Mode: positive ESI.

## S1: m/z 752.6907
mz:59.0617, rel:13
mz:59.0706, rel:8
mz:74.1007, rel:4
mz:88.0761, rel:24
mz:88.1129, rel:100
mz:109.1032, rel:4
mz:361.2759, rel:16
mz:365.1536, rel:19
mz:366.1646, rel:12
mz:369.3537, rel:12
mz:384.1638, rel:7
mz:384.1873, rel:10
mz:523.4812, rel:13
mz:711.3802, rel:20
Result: Low-mass fragments fit 88.1129 C5H14N+, 88.0761 C4H10NO+, 59.0617 C2H7N2+. RT 549 s.

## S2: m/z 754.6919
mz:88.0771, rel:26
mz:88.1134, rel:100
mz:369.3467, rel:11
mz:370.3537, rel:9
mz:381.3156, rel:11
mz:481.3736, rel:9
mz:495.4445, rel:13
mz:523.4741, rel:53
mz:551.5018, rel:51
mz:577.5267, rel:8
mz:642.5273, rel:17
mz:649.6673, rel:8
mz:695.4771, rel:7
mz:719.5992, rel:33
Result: The ion is C46H92NO6+. Likely class: Glycerolipids. A better scan would help confirm this. Estimated probability 0.97. RT 545 s.
Annotated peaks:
- 381.3156 C27H41O+
- 495.4445 C31H59O4+
- 523.4741 C33H63O4+

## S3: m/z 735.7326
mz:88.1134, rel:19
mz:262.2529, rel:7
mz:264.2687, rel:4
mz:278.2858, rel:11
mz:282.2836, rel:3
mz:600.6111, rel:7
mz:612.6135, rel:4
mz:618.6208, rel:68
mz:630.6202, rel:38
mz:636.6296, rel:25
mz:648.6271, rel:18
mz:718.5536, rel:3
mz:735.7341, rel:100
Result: Formula candidates: C47H95N2O3+ (score 0.36, explains 62%). Low-mass fragments fit 88.1134 C5H14N+. RT 513 s.

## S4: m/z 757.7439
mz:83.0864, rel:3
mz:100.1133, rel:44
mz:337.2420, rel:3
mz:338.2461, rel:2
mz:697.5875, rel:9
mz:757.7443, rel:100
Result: Low-mass fragments fit 100.1133 C6H14N+, 83.0864 C6H11+. RT 551 s.

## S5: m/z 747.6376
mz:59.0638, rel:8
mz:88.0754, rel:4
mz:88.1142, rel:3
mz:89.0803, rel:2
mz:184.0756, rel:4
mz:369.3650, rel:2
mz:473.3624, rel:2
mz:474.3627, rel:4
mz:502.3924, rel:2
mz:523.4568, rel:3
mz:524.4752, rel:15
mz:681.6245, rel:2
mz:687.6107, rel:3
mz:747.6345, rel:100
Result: Low-mass fragments fit 88.0754 C4H10NO+. RT 551 s.

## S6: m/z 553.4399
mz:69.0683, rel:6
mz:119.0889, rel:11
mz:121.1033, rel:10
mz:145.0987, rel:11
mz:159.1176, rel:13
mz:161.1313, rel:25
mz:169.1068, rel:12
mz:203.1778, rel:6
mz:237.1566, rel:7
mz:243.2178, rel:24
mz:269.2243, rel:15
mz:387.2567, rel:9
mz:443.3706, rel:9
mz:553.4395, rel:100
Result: Low-mass fragments fit 159.1176 C12H15+. RT 525 s.

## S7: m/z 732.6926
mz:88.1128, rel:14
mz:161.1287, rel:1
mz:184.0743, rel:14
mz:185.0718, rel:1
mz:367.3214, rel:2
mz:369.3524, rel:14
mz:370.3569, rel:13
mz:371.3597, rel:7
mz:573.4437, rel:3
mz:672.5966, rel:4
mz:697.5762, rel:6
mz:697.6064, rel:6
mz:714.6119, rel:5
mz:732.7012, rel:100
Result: Low-mass fragments fit 88.1128 C5H14N+. RT 548 s.

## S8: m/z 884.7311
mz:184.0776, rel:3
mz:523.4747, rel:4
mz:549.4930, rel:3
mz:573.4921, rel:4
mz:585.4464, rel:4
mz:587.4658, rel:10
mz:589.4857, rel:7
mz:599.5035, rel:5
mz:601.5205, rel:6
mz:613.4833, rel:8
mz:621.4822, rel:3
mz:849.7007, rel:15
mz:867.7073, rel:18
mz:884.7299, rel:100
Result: Losses from the precursor: NH3 to 867.7073, H2O + NH3 to 849.7007. RT 531 s.

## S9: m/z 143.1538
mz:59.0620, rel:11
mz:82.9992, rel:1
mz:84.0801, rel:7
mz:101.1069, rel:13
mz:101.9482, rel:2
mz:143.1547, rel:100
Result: Likely formula C8H18N2 ([M+H]+, ion C8H19N2+). Likely class: Organonitrogen compounds. Estimated probability 0.86. RT 519 s.
Candidates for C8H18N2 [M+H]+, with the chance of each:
- N,N'-di(propan-2-yl)ethene-1,2-diamine, CC(C)NC=CNC(C)C, p=6%
- N,N'-di(propan-2-yl)ethanimidamide, CC(=NC(C)C)NC(C)C, p=6%
- something else, p=88%
Annotated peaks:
- 84.0801 C5H10N+
- 101.1069 C5H13N2+
- 143.1547 precursor

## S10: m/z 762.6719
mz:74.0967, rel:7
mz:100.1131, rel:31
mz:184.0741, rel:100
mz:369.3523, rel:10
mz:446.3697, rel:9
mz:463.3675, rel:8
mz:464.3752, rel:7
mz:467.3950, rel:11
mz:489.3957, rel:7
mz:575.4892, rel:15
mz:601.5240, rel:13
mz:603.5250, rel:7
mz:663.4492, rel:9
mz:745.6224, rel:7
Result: A weak lead: PC O-36:0, C44H92NO6P, [M+H]+. Estimated probability 0.60. RT 543 s.
Annotated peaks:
- 74.0967 C4H12N+
- 100.1131 C6H14N+
- 184.0741 C5H15NO4P+
- 369.3523 C27H45+

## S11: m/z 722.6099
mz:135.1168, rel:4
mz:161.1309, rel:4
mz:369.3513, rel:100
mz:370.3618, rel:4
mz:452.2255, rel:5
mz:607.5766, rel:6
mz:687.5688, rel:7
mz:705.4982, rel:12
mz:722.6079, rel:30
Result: Probably CE 20:4;O2, C47H76O4, as [M+NH4]+. Estimated probability 0.86. RT 522 s.
Annotated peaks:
- 369.3513 C27H45+
- 722.6079 precursor

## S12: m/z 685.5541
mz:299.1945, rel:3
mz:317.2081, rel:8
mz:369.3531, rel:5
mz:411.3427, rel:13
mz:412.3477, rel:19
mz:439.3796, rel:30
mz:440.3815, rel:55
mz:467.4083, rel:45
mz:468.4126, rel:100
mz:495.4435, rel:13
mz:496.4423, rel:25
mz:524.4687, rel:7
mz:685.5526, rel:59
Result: The ion is C45H74NaO3+. Another ion of the same compound would help confirm this. Some main peaks are unassigned, so the spectrum may be mixed. RT 543 s.

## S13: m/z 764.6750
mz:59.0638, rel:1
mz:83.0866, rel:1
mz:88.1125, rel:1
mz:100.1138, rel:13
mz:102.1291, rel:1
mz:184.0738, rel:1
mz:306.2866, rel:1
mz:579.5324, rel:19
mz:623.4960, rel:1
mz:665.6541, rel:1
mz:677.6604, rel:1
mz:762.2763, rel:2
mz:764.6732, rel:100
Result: Low-mass fragments fit 102.1291 C6H16N+, 88.1125 C5H14N+. RT 525 s.

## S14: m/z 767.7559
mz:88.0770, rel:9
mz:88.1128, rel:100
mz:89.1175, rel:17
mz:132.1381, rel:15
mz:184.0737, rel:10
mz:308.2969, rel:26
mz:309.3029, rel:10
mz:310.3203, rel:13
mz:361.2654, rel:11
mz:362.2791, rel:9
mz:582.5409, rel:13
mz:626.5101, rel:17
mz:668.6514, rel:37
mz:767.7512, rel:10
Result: Low-mass fragments fit 132.1381 C7H18NO+, 88.1128 C5H14N+, 88.0770 C4H10NO+. RT 521 s.

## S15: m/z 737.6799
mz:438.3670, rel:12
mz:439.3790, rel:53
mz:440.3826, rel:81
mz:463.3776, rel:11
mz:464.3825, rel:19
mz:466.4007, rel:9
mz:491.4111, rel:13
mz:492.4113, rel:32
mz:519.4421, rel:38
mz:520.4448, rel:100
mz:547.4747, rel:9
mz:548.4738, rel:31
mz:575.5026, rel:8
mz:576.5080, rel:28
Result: Best ion formula, uncertain: C46H90NO5+. The selected precursor is its M+1 isotope peak. RT 551 s.

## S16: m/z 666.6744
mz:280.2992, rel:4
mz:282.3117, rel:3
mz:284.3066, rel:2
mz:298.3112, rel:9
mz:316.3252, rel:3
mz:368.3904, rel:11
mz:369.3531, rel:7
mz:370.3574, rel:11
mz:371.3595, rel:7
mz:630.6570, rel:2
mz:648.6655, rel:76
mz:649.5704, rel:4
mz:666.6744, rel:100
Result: Likely formula C43H87NO3 ([M+H]+, ion C43H88NO3+). Likely class: Sphingolipids. A better scan would help confirm this. Estimated probability 0.88. RT 547 s.
Annotated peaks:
- 280.2992 C19H38N+
- 298.3112 C19H40NO+
- 368.3904 C24H50NO+
- 648.6655 C43H86NO2+
- 666.6744 precursor

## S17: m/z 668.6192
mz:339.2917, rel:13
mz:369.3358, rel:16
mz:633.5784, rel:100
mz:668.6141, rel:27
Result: The ion is C41H82NO5+. A better scan would help confirm this. RT 533 s.

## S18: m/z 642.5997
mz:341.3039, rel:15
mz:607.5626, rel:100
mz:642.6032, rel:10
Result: The ion is C39H80NO5+. A better scan would help confirm this. RT 530 s.

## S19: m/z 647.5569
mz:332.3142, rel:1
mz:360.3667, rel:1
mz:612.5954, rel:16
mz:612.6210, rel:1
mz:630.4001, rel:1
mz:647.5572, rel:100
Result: The ion is C39H76NaO5+. Another ion of the same compound would help confirm this. RT 530 s.

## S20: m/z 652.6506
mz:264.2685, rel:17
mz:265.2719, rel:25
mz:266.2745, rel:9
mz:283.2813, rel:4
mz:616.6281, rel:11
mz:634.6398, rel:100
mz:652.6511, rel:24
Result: The ion is C42H84NO3+. The selected precursor is its M+2 isotope peak. RT 532 s.

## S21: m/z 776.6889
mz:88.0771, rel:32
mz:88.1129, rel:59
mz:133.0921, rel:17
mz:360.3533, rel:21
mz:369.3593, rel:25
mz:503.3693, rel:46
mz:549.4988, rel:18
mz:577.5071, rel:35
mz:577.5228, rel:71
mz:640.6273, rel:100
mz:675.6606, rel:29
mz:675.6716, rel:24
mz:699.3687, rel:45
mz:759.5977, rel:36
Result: Low-mass fragments fit 88.1129 C5H14N+, 88.0771 C4H10NO+. RT 552 s.

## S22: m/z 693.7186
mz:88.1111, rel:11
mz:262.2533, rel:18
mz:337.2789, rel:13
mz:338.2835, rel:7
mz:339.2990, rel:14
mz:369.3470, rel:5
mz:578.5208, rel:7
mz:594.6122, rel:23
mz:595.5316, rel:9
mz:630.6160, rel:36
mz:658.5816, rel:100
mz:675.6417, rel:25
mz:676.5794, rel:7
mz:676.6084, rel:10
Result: Reads as inorganic or metal-containing ion. Estimated probability 0.80. RT 515 s.

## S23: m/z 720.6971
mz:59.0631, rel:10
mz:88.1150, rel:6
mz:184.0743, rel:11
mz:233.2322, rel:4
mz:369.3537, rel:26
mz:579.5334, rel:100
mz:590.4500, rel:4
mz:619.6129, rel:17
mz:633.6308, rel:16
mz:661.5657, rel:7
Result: Formula candidates: C45H90N3O3+ (score 0.38, explains 57%). RT 516 s.

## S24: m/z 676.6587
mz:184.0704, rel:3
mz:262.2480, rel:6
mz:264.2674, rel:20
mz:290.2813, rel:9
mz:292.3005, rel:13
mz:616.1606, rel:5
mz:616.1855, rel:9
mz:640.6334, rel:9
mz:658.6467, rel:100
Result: The ion is C44H86NO3+. A better scan would help confirm this. RT 533 s.

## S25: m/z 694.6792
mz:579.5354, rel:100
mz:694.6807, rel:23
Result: Reads as inorganic or metal-containing ion. Estimated probability 0.80. RT 520 s.

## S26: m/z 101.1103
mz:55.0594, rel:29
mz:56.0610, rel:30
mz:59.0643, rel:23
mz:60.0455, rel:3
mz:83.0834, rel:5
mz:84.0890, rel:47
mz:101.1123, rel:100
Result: Losses from the precursor: C3H6 to 59.0643. RT 519 s.

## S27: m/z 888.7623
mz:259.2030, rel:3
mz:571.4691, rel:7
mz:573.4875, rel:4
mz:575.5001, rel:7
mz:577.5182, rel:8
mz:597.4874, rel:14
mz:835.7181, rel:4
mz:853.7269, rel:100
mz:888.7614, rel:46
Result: Likely formula C55H98O7 ([M+NH4]+, ion C55H102NO7+). Likely class: Glycerolipids. Estimated probability 0.98. RT 544 s.
Annotated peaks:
- 573.4875 C37H65O4+
- 577.5182 C37H69O4+
- 853.7269 C55H97O6+
- 888.7614 precursor

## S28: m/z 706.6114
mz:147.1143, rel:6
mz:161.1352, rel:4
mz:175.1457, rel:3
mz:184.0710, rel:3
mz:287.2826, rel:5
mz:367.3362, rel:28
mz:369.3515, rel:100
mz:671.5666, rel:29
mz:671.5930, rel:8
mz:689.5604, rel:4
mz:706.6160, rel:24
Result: Probably CE 20:4;O, C47H76O3, as [M+NH4]+. Estimated probability 0.77. RT 553 s.
Annotated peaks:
- 367.3362 C27H43+
- 369.3515 C27H45+
- 706.6160 precursor

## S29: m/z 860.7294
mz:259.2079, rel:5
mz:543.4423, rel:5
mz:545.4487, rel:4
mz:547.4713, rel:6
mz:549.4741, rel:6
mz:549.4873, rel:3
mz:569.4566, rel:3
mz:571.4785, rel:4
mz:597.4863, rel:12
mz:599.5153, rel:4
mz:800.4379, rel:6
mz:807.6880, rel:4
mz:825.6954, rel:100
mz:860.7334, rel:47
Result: Likely formula C53H94O7 ([M+NH4]+, ion C53H98NO7+). Likely class: Glycerolipids. Estimated probability 0.92. RT 521 s.
Annotated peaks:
- 259.2079 C18H27O+
- 543.4423 C35H59O4+
- 547.4713 C35H63O4+
- 549.4741 C31H65O7+
- 571.4785 C37H63O4+
- 807.6880 C53H91O5+
- 825.6954 C53H93O6+
- 860.7334 precursor

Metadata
Run type: pooled QC
Method: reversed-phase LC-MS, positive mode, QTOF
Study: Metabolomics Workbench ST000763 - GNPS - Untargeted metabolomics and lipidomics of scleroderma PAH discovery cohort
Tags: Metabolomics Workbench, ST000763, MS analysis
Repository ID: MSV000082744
